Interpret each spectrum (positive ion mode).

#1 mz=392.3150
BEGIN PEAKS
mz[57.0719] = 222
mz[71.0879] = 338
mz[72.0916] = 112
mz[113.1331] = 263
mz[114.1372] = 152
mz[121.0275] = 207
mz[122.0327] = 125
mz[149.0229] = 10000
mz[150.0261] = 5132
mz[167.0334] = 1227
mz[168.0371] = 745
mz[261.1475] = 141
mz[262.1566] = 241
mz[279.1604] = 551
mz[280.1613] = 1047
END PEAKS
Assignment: Ion formula probably C24H42NO3+. This spectrum alone may not be enough to confirm it. Elutes at 697 s.
Annotated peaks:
- 149.0229 C8H5O3+

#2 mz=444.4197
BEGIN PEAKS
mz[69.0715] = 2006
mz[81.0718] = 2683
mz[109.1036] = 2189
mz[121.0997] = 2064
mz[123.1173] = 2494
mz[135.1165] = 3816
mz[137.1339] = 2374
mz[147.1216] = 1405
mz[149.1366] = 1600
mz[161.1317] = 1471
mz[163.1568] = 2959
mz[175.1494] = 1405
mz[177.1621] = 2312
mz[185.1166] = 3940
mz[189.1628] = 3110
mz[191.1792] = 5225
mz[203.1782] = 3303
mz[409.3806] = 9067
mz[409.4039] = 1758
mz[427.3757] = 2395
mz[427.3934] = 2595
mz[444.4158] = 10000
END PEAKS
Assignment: Precursor loses NH3 to 427.3934. Low-mass fragments fit 161.1317 C12H17+, 135.1165 C10H15+, 123.1173 C9H15+. Elutes at 404 s.

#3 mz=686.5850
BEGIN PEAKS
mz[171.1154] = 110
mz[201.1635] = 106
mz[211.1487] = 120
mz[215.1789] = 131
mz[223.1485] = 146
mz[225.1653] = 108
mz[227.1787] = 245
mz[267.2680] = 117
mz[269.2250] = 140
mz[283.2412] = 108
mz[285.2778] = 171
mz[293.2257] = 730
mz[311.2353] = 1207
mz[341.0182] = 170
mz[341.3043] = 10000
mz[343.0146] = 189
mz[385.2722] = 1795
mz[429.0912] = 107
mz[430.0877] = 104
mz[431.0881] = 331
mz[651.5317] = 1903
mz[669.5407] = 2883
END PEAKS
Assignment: A weak lead: Cer 42:2;O2, C42H81NO3, [M+K]+. Another ion of the same compound would help confirm this. Elutes at 480 s.
Annotated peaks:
- 341.3043 C21H41O3+
- 385.2722 C23H40KNO+•

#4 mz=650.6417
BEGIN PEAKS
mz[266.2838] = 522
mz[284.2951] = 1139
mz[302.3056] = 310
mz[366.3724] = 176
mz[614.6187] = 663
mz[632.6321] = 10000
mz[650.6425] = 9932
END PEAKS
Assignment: A weak lead: Cer 42:1;O2, C42H83NO3, [M+H]+. Elutes at 485 s.
Annotated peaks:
- 266.2838 C18H36N+
- 284.2951 C18H38NO+
- 632.6321 C42H82NO2+ (loss of H2O)
- 650.6425 C42H84NO3+ (precursor)

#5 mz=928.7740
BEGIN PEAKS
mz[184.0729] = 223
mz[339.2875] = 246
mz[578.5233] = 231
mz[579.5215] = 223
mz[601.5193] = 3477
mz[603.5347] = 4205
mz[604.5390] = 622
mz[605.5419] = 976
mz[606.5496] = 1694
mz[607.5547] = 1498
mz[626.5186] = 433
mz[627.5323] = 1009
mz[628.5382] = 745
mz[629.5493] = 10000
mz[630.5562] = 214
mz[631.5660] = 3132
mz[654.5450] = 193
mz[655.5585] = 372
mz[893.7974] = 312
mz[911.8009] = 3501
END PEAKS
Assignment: Ion formula probably C56H107KNO6+. Another ion of the same compound would help confirm this. Elutes at 635 s.
Annotated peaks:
- 601.5193 C39H69O4+
- 603.5347 C39H71O4+
- 606.5496 C41H75K+•
- 607.5547 C41H76K+
- 629.5493 C41H73O4+
- 631.5660 C41H75O4+

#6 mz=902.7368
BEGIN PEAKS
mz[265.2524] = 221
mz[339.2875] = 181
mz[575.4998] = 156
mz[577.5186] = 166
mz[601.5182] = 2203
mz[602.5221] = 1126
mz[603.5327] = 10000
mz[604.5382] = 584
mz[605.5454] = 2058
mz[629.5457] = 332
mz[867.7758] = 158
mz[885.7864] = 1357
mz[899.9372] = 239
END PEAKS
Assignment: Ion formula probably C55H100NO8+. Elutes at 705 s.
Annotated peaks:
- 601.5182 C39H69O4+
- 603.5327 C39H71O4+

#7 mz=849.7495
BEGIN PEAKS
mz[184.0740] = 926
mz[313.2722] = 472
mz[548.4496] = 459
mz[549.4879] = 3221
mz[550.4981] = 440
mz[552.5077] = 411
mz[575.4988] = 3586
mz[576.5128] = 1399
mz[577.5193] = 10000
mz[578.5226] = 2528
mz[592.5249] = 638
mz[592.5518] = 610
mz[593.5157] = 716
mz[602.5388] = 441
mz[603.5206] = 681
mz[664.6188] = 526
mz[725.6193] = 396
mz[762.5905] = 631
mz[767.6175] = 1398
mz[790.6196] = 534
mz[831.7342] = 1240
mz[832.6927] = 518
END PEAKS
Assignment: Ion formula probably C53H101O7+. Another ion of the same compound would help confirm this. Elutes at 569 s.
Annotated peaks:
- 313.2722 C19H37O3+
- 549.4879 C35H65O4+
- 576.5128 C37H68O4+•
- 577.5193 C37H69O4+
- 593.5157 C37H69O5+
- 603.5206 C35H71O7+

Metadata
Organism: Mus musculus
Material: sciatic nerve
Treatment: high-fat diet
Strain: C57BL/6
Time: 24 weeks of age
Study: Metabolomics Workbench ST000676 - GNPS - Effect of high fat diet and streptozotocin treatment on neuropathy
